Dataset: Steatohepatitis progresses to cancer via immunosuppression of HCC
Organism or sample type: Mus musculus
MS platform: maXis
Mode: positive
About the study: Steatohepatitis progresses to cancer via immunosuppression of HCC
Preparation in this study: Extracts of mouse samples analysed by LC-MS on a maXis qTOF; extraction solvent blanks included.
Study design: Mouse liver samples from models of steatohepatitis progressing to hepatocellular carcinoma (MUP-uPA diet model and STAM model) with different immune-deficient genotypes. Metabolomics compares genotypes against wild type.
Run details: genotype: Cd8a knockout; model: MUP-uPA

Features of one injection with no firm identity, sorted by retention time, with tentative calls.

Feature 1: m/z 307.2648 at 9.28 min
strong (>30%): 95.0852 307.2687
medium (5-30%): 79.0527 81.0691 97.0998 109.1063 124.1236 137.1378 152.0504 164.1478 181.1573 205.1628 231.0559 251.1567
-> Best ion formula, uncertain: C20H35O2+.

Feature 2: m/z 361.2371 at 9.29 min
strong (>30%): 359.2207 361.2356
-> Best ion formula, uncertain: C20H34NaO4+. A better scan would help confirm this.

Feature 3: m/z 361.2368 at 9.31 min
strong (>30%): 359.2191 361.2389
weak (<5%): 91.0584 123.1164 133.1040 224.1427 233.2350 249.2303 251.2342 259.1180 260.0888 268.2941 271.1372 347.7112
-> Best ion formula, uncertain: C20H34NaO4+. A better scan would help confirm this.

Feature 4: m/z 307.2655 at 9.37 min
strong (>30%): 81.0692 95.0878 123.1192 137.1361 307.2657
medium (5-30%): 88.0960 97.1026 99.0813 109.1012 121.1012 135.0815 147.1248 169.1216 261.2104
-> Best ion formula, uncertain: C20H35O2+. Estimated probability 0.86.

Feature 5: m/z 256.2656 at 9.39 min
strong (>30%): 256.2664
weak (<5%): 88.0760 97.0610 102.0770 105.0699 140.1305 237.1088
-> Best ion formula, uncertain: C16H34NO+. A better scan would help confirm this.

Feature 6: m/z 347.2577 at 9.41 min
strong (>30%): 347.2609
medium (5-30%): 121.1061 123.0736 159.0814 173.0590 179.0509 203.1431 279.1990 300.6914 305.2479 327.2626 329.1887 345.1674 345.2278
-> Losses from the precursor: C2H2O to 305.2479. Best ion formula, uncertain: C22H35O3+. A better scan would help confirm this.

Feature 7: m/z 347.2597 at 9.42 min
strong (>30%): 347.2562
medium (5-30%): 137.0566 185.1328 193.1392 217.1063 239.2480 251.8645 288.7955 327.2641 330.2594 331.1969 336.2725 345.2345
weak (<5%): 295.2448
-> Best ion formula, uncertain: C22H35O3+. A better scan would help confirm this.

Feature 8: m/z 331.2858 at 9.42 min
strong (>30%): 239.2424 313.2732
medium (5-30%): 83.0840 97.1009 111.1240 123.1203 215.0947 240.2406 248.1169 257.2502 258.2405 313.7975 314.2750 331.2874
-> Ion C19H39O4+, likely [M+H]+ of C19H38O4; structure open. Much of the strong signal is not assigned to this ion.

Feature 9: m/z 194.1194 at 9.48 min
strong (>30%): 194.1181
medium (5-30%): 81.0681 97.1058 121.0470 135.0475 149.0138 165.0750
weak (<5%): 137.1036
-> Losses from the precursor: C3H9N to 135.0475. Best ion formula, uncertain: C11H16NO2+. A better scan would help confirm this.

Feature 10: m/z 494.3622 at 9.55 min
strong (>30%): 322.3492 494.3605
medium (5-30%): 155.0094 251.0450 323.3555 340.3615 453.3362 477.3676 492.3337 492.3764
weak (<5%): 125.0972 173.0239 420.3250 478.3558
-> Probably LPE O-20:1, C25H52NO6P, as [M+H]+. Estimated probability 0.75.

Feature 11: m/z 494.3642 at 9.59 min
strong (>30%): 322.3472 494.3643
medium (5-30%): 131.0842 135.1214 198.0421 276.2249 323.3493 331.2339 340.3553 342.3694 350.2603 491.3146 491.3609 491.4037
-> Best ion formula, uncertain: C25H53NO6P+. A better scan would help confirm this.

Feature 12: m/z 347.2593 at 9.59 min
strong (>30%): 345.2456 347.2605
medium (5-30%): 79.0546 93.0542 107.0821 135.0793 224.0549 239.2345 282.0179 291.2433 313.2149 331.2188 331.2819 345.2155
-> Best ion formula, uncertain: C22H35O3+. This ion alone may not settle the call.

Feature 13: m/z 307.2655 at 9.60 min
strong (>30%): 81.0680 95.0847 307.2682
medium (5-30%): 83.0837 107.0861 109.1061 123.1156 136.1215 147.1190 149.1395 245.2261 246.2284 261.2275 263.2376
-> Best ion formula, uncertain: C20H35O2+.

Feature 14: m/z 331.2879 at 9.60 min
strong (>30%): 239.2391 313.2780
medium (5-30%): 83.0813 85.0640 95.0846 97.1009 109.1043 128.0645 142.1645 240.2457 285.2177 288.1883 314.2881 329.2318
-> Losses from the precursor: H2O to 313.2780. A weak lead: MG 16:0, C19H38O4, [M+H]+. Estimated probability 0.58.

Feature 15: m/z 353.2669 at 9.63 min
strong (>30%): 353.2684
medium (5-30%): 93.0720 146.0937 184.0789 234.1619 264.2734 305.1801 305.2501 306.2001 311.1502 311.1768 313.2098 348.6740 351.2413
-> Best ion formula, uncertain: C21H37O4+. A better scan would help confirm this.

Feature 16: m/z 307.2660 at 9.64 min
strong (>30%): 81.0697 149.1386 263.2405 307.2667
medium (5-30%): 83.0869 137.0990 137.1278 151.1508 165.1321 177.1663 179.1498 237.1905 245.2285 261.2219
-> Best ion formula, uncertain: C20H35O2+.

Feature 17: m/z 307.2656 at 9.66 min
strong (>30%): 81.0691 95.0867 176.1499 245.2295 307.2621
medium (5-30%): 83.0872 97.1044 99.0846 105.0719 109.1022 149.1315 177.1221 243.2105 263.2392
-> Best ion formula, uncertain: C20H35O2+. Estimated probability 0.84.

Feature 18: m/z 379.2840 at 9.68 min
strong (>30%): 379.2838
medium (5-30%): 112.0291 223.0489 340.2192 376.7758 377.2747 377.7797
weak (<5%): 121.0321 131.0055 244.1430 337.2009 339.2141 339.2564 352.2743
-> Best ion formula, uncertain: C21H40NaO4+. This ion alone may not settle the call.

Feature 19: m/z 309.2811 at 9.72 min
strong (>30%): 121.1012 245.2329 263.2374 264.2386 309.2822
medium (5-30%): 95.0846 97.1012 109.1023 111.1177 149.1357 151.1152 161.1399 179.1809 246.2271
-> A weak lead: FA 18:2 ethyl ester, C20H36O2, [M+H]+. Estimated probability 0.63.

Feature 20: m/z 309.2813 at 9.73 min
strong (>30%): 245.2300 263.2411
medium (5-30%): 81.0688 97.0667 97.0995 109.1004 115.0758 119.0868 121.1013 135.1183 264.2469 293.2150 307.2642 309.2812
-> Losses from the precursor: C2H6O to 263.2411. A weak lead: FA 18:2 ethyl ester, C20H36O2, [M+H]+. Estimated probability 0.65.

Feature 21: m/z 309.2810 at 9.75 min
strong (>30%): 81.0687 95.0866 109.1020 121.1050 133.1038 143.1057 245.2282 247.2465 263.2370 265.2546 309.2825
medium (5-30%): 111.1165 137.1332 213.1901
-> Ion C20H37O2+, likely [M+H]+ of C20H36O2; structure open. Estimated probability 0.75.

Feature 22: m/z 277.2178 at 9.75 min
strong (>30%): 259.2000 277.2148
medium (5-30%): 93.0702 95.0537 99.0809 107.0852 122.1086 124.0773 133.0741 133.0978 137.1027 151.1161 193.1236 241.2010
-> The ion is C18H29O2+. A better scan would help confirm this.

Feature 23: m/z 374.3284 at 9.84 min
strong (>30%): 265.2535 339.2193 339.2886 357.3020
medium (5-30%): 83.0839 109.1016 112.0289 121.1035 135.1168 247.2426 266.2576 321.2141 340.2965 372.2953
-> Losses from the precursor: NH3 to 357.3020. Probably MG 18:1, C21H40O4, as [M+NH4]+. Estimated probability 0.89.

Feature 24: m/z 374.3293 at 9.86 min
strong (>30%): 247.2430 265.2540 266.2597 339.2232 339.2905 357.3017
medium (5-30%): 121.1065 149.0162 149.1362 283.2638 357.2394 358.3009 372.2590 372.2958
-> Losses from the precursor: NH3 to 357.3017, H2O + NH3 to 339.2905, C3H9NO2 to 283.2638. Ion C21H44NO4+, likely [M+NH4]+ of C21H40O4; structure open. Likely class: Glycerolipids. A better scan would help confirm this. Estimated probability 0.82.

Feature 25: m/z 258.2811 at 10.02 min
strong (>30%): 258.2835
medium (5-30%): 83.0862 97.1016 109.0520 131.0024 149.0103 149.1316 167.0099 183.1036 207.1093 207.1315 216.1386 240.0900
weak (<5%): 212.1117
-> Best ion formula, uncertain: C16H36NO+. A better scan would help confirm this.

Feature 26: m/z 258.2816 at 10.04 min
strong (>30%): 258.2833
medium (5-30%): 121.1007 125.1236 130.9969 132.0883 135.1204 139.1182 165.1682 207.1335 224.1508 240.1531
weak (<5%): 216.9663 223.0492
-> Best ion formula, uncertain: C16H36NO+. A better scan would help confirm this.

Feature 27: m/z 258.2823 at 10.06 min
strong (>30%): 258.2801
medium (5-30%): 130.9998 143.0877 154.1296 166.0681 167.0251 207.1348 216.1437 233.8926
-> Best ion formula, uncertain: C16H36NO+. A better scan would help confirm this.

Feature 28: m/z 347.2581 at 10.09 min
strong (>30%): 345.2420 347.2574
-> Best ion formula, uncertain: C20H36NaO3+. This ion alone may not settle the call.

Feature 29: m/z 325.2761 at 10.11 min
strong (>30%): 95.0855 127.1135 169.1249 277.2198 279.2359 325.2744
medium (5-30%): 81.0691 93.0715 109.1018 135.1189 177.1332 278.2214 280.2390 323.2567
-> Losses from the precursor: C2H6O to 279.2359. Ion C20H37O3+, likely [M+H]+ of C20H36O3; structure open. A better scan would help confirm this. Estimated probability 0.85.
